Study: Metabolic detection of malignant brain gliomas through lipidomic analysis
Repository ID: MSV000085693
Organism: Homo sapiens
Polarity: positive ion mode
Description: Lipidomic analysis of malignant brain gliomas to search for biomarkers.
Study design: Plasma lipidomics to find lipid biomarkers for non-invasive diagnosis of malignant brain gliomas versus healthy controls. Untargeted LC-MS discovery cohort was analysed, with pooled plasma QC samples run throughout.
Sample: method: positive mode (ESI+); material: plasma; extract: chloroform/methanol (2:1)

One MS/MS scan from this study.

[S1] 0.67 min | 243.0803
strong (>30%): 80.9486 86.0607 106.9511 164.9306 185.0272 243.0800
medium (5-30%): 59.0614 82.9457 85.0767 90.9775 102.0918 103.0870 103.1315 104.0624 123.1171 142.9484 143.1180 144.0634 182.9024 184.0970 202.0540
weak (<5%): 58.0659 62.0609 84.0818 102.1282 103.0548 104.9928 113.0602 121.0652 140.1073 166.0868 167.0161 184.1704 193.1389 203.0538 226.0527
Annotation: Fragments with one fitting formula: 123.1171 C9H15+, 103.0870 C4H11N2O+, 102.0918 C5H12NO+, 86.0607 C4H8NO+, 85.0767 C4H9N2+, 59.0614 C2H7N2+, 58.0659 C3H8N+. Formula: undetermined. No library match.
